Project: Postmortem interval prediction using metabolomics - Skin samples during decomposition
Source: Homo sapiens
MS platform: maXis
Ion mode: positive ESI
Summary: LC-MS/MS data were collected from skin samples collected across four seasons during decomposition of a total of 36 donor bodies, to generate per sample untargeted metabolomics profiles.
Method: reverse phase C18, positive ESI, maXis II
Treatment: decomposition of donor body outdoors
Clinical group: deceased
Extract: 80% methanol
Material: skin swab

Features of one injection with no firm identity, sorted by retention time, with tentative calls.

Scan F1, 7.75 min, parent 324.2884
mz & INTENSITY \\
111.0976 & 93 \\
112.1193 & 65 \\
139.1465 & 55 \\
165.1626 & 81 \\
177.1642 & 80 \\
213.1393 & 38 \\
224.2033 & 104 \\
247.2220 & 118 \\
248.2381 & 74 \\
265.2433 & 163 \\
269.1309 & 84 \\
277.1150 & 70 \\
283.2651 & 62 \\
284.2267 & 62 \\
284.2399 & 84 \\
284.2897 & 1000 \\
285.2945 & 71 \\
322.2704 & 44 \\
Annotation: Ion formula probably C20H38NO2+. A better scan would help confirm this. Some main peaks are unassigned, so the spectrum may be mixed.

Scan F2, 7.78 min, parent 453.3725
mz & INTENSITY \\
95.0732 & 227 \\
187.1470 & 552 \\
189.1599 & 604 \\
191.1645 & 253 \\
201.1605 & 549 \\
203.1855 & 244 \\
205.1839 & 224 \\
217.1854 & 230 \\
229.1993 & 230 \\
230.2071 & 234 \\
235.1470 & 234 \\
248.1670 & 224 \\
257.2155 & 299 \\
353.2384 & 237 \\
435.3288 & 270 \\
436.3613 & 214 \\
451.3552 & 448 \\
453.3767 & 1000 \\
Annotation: Ion formula probably C31H49O2+. Some main peaks are unassigned, so the spectrum may be mixed.

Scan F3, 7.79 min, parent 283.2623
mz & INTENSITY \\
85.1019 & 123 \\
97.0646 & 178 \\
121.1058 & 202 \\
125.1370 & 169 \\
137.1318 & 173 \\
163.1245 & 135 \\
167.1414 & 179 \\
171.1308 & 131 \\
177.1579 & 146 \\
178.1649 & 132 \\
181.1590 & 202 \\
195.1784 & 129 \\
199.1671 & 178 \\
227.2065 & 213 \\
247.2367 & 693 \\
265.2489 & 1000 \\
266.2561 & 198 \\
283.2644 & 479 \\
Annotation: Ion formula probably C18H35O2+.

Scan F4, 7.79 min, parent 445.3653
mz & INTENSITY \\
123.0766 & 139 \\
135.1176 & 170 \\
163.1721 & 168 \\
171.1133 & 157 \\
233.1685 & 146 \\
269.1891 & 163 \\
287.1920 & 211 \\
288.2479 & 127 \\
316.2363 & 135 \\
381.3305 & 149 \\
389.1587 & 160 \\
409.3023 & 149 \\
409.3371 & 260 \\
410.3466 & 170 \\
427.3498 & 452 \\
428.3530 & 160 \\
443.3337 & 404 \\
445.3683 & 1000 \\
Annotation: Ion formula probably C29H49O3+. A better scan would help confirm this. Some main peaks are unassigned, so the spectrum may be mixed.

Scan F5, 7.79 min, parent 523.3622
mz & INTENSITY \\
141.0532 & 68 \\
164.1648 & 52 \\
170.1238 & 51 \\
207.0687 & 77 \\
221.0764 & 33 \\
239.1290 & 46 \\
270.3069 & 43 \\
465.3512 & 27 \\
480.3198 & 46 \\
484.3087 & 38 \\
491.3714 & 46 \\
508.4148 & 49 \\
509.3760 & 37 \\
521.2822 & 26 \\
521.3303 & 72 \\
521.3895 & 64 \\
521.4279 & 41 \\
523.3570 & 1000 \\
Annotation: Ion formula C28H52NaO7+; adduct and structure open. Another ion of the same compound would help confirm this.

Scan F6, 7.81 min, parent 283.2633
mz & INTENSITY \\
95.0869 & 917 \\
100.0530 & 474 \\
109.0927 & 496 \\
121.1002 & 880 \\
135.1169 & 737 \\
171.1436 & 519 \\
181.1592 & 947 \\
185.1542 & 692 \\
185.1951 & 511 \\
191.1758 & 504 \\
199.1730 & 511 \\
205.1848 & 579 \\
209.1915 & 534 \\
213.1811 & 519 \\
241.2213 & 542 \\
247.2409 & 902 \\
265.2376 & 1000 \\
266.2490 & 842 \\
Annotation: Ion formula C18H35O2+; adduct and structure open. A better scan would help confirm this. Some main peaks are unassigned, so the spectrum may be mixed.

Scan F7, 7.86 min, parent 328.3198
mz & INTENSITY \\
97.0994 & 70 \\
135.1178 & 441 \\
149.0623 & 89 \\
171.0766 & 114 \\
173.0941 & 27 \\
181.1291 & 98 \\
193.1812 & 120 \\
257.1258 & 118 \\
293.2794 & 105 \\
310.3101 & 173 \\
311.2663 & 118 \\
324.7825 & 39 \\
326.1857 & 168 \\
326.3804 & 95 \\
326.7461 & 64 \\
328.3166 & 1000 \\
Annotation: Precursor loses H2O to 310.3101. By mass alone: 97.0994 C7H13+.

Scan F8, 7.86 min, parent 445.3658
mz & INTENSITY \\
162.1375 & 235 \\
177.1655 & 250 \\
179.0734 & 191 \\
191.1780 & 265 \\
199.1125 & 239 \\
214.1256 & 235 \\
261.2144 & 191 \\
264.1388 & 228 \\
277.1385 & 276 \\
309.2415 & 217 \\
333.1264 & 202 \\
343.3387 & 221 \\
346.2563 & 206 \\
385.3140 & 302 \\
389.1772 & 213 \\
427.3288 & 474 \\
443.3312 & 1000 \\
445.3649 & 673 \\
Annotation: Ion formula probably C29H49O3+. A better scan would help confirm this. Some main peaks are unassigned, so the spectrum may be mixed.
